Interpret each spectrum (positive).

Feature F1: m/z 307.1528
79.0547:3[C6H7+] 93.0683:4 98.9793:6 99.0461:3[C5H7O2+] 107.0850:5 110.9748:3 119.0882:3 123.0797:5 127.0417:4 128.9864:4 143.0848:4 157.0665:6[C11H9O+] 159.0793:4[C9H12NaO+] 159.1144:8 160.1204:7 167.0692:20 177.9946:4 180.1013:3 187.0769:4[C12H11O2+] 189.0065:4 193.0847:4 196.0021:6 199.0375:4 219.0194:3 249.1173:10 289.1414:17[C15H22NaO4+ loss of H2O] 305.1396:11 307.1536:100[precursor]
ID: Tentative composition C15H24NaO5+. Estimated probability 0.55. Elutes at 3.8 min.

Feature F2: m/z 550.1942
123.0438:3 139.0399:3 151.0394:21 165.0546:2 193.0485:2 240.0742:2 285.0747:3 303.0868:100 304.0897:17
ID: Ranked ion formulas (unconfirmed): C26H32NO12+, score 0.47. Elutes at 2.9 min.

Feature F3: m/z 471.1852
95.0109:2[C3H4NaO2+] 123.0446:4[C7H7O2+] 140.0678:3 147.0443:3 167.0699:4 179.0686:3[C8H12NaO3+] 181.0484:2 183.0661:3[C9H11O4+] 185.0423:8[C6H10NaO5+] 201.0367:5 203.0558:3 219.0628:5[C10H12NaO4+] 234.0865:35 235.0930:5[C11H16NaO4+] 259.0807:5 265.0872:2 277.1039:5[C13H18NaO5+] 283.1526:7 309.1271:2 440.1654:4 441.1721:8[C19H30NaO10+ loss of CH2O] 468.1939:2 468.2534:2 469.1321:5 469.1617:4 469.1984:2 469.2444:7 471.1840:100[precursor]
ID: Likely formula C20H32O11 ([M+Na]+, ion C20H32NaO11+). This scan alone may not settle the call. Estimated probability 0.87. Elutes at 3.4 min.
Ranked candidates for C20H32O11 [M+Na]+: COc1cc(OC(CO)COC2OC(CO)C(O)C(O)C2O)c(OC)cc1CCCO 0.25; COc1cc(CCCO)cc(OC)c1OC(CO)COC1OC(CO)C(O)C(O)C1O (in silico) 0.11; something else 0.64

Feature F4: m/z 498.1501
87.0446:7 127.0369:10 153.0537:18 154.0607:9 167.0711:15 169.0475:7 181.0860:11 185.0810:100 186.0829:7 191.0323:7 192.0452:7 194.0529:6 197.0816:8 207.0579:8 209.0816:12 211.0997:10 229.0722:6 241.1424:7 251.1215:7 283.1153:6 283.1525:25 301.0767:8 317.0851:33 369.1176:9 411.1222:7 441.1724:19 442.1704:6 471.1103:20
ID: Fragments with one fitting formula: 87.0446 C4H7O2+. Elutes at 3.2 min.

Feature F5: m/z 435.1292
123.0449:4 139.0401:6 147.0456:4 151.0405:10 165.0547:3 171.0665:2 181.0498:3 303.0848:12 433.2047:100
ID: Composition C21H23O10+; not identified further. This scan alone may not settle the call. Some main peaks are unassigned, so the spectrum may be mixed. Elutes at 3.4 min.

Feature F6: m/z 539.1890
137.0603:8[C8H9O2+] 163.0776:4[C10H11O2+] 175.0375:31[C8H8NaO3+] 181.0496:29 199.0574:4 234.0858:3 235.0937:6[C11H16NaO4+] 249.1127:12 253.0879:4 257.1359:5 267.1575:41 273.1180:3[C9H21O9+] 281.1365:3 283.1520:5 293.1370:11 295.1119:5 295.1547:7 297.1674:6 299.1486:4 305.1372:3 307.1165:7 307.1508:9 309.1321:13 309.1647:6 321.1326:3 329.0862:5 537.2053:5 539.1884:100[precursor]
ID: Tentative composition C27H32NaO10+. This scan alone may not settle the call. Estimated probability 0.70. Elutes at 3.6 min.

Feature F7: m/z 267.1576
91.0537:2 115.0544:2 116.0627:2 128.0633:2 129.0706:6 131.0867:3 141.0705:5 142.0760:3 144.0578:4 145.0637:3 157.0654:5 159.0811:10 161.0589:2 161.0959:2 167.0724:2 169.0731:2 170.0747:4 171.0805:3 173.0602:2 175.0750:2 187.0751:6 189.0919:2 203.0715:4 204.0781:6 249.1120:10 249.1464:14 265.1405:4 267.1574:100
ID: Likely formula C13H24O4 ([M+Na]+, ion C13H24NaO4+). Elutes at 3.9 min.

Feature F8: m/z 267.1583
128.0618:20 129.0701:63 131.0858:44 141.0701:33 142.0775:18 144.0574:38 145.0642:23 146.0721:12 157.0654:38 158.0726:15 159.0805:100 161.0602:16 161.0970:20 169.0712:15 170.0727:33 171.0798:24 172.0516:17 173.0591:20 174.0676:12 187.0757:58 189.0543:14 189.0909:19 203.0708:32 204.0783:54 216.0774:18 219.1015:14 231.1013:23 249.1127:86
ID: Tentative composition C13H24NaO4+. This scan alone may not settle the call. Elutes at 3.8 min.

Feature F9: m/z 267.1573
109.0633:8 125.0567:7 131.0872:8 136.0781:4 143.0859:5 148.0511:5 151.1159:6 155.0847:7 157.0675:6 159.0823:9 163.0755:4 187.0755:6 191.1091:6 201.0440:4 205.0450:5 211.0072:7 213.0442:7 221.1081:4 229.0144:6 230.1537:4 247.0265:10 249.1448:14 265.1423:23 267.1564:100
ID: Tentative composition C13H24NaO4+. This scan alone may not settle the call. Elutes at 3.6 min.

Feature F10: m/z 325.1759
81.0705:3 83.0861:41[C6H11+] 91.0542:3 93.0713:3 105.0710:3 124.0770:3 126.0917:87[C7H12NO+] 127.0944:5 136.0759:100[C8H10NO+] 137.0600:42[C8H9O2+] 137.0797:15 138.0635:4 164.0710:57[C9H10NO2+] 165.0544:30[C9H9O3+] 166.0553:3 175.1127:3 181.0501:6[C9H9O4+] 182.0817:61[C9H12NO3+] 183.0647:8[C9H11O4+] 183.0945:4 185.0964:3 200.0899:4 245.1149:5[C10H17N2O5+ loss of C6H8] 263.1279:5[C15H19O4+ loss of CH6N2O] 305.1357:20 306.1418:3 307.1559:4 323.1473:57
ID: Tentative composition C16H25N2O5+. This spectrum alone may not be enough to confirm it. Estimated probability 0.62. Elutes at 3.8 min.

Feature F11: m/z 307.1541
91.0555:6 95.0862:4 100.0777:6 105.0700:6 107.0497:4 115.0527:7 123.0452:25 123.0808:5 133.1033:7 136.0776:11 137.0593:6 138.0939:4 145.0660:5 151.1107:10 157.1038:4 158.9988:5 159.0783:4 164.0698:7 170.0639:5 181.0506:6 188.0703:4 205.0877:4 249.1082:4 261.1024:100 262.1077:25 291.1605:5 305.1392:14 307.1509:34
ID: Tentative composition C15H24NaO5+. This scan alone may not settle the call. Some main peaks are unassigned, so the spectrum may be mixed. Elutes at 3.9 min.

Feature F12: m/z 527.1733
165.0543:4 167.0762:3 185.0434:4 186.0466:4 219.0227:4 220.0712:13 221.0789:9[C10H14NaO4+] 265.1367:7 267.1252:9[C14H19O5+] 267.1559:10[C13H24NaO4+] 281.1385:12 283.1539:49 284.1578:5 311.0789:6 312.0781:4 317.1361:4[C16H22NaO5+] 329.0833:16[C12H18NaO9+] 330.0943:3 344.1145:3 383.1320:8 425.1485:5 465.1744:16[C21H30NaO10+ loss of CH2O3] 466.1758:5 467.1619:9[C22H27O11+ loss of H5NaO2] 468.1534:4 469.1729:4 471.1877:8 527.1744:100[precursor]
ID: Likely formula C22H32O13 ([M+Na]+, ion C22H32NaO13+). This scan alone may not settle the call. Estimated probability 0.92. Elutes at 3.4 min.
Ranked candidates for C22H32O13 [M+Na]+: COc1cc(CCO)cc(OC)c1OC1OC(COC(=O)CC(C)(O)CC(=O)O)C(O)C(O)C1O (in silico) 0.09; COc1cc(CC(O)CO)ccc1OC1OC(COC(=O)CC(C)(O)CC(=O)O)C(O)C(O)C1O (in silico) 0.03; something else 0.88

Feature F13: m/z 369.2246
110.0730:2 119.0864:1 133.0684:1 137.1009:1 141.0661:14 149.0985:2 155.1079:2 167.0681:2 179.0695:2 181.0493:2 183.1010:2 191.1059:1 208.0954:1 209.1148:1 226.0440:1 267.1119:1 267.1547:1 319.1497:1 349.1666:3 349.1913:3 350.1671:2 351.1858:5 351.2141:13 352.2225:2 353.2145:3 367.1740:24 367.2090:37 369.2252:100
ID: Likely formula C18H34O6 ([M+Na]+, ion C18H34NaO6+). Elutes at 3.8 min.

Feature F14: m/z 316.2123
81.0712:8[C6H9+] 84.0820:4[C5H10N+] 87.0435:5[C4H7O2+] 98.9749:4 102.0919:100[C5H12NO+] 103.0956:4 105.0337:5[C7H5O+] 109.0639:2 112.9900:4 115.0391:10[C5H7O3+] 121.0637:2 123.1173:26[C9H15+] 128.1062:10[C7H14NO+] 133.0483:3 144.0601:3 149.0629:4 153.0537:3 169.0739:3 181.0472:3 184.1684:8 199.0296:2 217.0369:4 225.1052:8 291.0752:4 316.2126:13[precursor]
ID: Likely formula C16H29NO5 ([M+H]+, ion C16H30NO5+). Likely class: Fatty Acyls. Estimated probability 0.88. Elutes at 3.0 min.
Ranked candidates for C16H29NO5 [M+H]+: COC(=O)CCC(=O)OCCN1C(C)(C)CC(O)CC1(C)C 0.11; CC1(C)CC(OC(=O)CCCC(=O)O)CC(C)(C)N1CCO (in silico) 0.03; COC(=O)CCC(=O)OC1CC(C)(C)N(CCO)C(C)(C)C1 (in silico) 0.03; something else 0.83

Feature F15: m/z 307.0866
92.0498:6[C6H6N+] 93.0339:16[C6H5O+] 95.0603:12[C5H7N2+] 96.0682:14 108.0449:14[C6H6NO+] 120.0442:51[C7H6NO+ (*c1ccc(NC=O)cc1)] 121.0477:5 122.0702:12[C6H8N3+ (*Nc1nc(C)cc(C)n1)] 123.0790:74 124.0870:95[C6H10N3+ (*Nc1nc(C)cc(C)n1)] 125.0715:6[C6H9N2O+] 125.0889:6 136.0396:33[C7H6NO2+] 138.0553:6[C7H8NO2+] 147.0902:5 148.0507:45[C7H6N3O+] 149.0539:4 184.0069:48[C7H6NO3S+ (*S(=O)(=O)c1ccc(NC=O)cc1)] 186.0334:56[C6H8N3O2S+ (*S(=O)(=O)Nc1nc(C)cc(C)n1)] 187.0370:5 204.0441:62[C6H10N3O3S+] 205.0471:5 209.1288:29 213.1132:17[C12H13N4+ loss of CH2O3S] 241.1090:69[C13H13N4O+ loss of H2O2S] 242.1115:9 251.0902:3 307.0861:100[precursor]
ID: [M+H]+ of C13H14N4O3S, probably Cc1cc(C)nc(NS(=O)(=O)c2ccc(NC=O)cc2)n1. Likely class: Benzene and substituted derivatives. Estimated probability 0.71. Elutes at 3.3 min.
Ranked candidates for C13H14N4O3S [M+H]+: Cc1cc(C)nc(NS(=O)(=O)c2ccc(NC=O)cc2)n1 0.71; something else 0.29

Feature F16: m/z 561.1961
111.0585:3 124.0398:6 139.0397:9[C7H7O3+] 181.0523:3[C9H9O4+] 185.0432:5[C6H10NaO5+] 193.0454:3 219.0180:3 265.1417:5[C13H22NaO4+] 268.0836:16 281.1362:5 283.1530:11 284.1577:3 293.1243:3 299.1472:3 303.0865:5 307.1158:5 319.1079:3[C13H19O9+] 323.1423:3[C24H19O+] 337.1271:3 351.1128:3[C17H19O8+] 398.1407:8 399.1412:23[C20H24NaO7+] 400.1477:8 401.1193:3[C19H22NaO8+] 401.1586:13 559.1763:3 559.2791:3 561.1953:100[precursor]
ID: Tentative composition C26H34NaO12+. Estimated probability 0.55. Elutes at 3.5 min.

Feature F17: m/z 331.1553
98.9760:100 107.0486:18[C7H7O+] 116.9878:20 129.0673:20 137.0598:78[C8H9O2+] 149.0609:26[C9H9O2+] 151.0752:29[C9H11O2+] 157.0651:23[C11H9O+] 158.9967:31 159.0816:32[C11H11O+] 161.0599:20[C10H9O2+] 162.0612:14 163.0754:29[C10H11O2+] 167.0713:95[C9H11O3+] 181.0519:18[C9H9O4+] 181.0876:17[C10H13O3+] 187.0761:25[C12H11O2+] 189.0918:30[C12H13O2+] 195.0812:22[C14H11O+] 205.0850:16[C12H13O3+] 219.1010:18[C13H15O3+] 221.0957:18[C16H13O+] 225.0935:23[C15H13O2+] 227.1074:35[C15H15O2+] 249.1118:49[C14H17O4+ loss of C5H6O] 253.0880:25[C16H13O3+ loss of C3H10O2] 253.1224:24[C17H17O2+ loss of C2H6O3] 255.1014:21[C16H15O3+ loss of C3H8O2]
ID: Likely formula C19H22O5 ([M+H]+, ion C19H23O5+). Estimated probability 0.94. Elutes at 3.7 min.

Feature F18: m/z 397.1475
167.0719:3[C9H11O3+] 185.0420:6[C6H10NaO5+] 219.0584:6 225.1167:3 234.0871:37 235.0940:23[C11H16NaO4+] 236.0904:3 303.0939:3 353.1907:3 367.1278:2 395.1750:6 397.1468:100[precursor]
ID: [M+Na]+ of C17H26O9; a weak lead is Dihydrosyringin, COc1cc(CCCO)cc(OC)c1OC1OC(CO)C(O)C(O)C1O or something close to it. Likely class: Organooxygen compounds. Estimated probability 0.52. Elutes at 3.1 min.
Ranked candidates for C17H26O9 [M+Na]+: Dihydrosyringin, COc1cc(CCCO)cc(OC)c1OC1OC(CO)C(O)C(O)C1O 0.52; something else 0.48

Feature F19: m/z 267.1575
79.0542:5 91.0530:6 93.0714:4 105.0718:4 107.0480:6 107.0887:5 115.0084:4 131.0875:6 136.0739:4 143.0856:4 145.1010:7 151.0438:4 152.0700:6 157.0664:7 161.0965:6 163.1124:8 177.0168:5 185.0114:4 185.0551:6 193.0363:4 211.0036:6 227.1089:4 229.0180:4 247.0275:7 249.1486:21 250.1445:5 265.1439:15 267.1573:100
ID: Tentative composition C13H24NaO4+. This scan alone may not settle the call. Elutes at 3.6 min.

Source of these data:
Species: Homo sapiens
MS platform: maXis
Study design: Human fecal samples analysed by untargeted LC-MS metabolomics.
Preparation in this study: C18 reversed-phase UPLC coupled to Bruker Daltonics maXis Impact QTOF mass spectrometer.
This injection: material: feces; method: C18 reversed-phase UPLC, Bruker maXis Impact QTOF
Dataset: ONR - Human- QTOF
